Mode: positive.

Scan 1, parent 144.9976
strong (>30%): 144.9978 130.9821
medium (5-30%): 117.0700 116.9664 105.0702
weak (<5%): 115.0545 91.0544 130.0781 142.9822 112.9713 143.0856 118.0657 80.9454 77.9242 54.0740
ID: Reads as inorganic or metal-containing ion. Confidence 0.80. Eluted at 8.5 min.

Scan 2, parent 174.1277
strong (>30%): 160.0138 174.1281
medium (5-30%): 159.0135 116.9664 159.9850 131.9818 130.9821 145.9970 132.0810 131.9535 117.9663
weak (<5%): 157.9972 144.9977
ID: Best ion formula, uncertain: C12H16N+. This ion alone may not settle the call. Much of the strong signal is not assigned to this ion. Eluted at 8.5 min.

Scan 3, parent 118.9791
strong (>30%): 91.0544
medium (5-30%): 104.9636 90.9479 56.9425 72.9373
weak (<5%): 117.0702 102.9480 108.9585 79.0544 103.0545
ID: Mass differences fit C2H4 to 90.9479. No formula scored well. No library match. Eluted at 8.5 min.

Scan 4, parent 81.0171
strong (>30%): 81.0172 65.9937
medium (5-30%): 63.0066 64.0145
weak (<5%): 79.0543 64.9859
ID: Mass differences fit H2O to 63.0066. No formula scored well. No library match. Eluted at 8.5 min.

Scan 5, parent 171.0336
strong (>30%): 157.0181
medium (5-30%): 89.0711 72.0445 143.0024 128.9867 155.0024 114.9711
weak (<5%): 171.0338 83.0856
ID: Probably not a sample metabolite as such: calcium adduct ion, CaC7H10NNa+. Confidence 0.72. Eluted at 8.5 min.

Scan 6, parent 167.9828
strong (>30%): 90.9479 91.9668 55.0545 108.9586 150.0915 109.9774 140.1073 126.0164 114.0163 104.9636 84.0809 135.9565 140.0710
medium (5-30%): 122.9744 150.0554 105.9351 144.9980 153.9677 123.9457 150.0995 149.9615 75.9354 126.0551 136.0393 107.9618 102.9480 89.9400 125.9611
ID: Reads as inorganic or metal-containing ion. Confidence 0.80. Eluted at 8.5 min.

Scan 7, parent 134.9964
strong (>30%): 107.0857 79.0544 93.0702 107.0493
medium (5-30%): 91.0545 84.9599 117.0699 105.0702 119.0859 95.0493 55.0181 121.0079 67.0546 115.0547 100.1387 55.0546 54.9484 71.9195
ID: Reads as inorganic or metal-containing ion. This scan alone may not settle the call. Confidence 0.78. Eluted at 8.5 min.

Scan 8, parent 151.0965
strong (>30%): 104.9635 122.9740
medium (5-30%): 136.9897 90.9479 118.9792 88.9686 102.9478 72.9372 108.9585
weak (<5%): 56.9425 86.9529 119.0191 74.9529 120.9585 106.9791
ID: Ion C6H15O4+, likely [M+H]+ of C6H14O4; structure open. Much of the strong signal is not assigned to this ion. Eluted at 8.5 min.

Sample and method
Instrument: Q Exactive HF
Study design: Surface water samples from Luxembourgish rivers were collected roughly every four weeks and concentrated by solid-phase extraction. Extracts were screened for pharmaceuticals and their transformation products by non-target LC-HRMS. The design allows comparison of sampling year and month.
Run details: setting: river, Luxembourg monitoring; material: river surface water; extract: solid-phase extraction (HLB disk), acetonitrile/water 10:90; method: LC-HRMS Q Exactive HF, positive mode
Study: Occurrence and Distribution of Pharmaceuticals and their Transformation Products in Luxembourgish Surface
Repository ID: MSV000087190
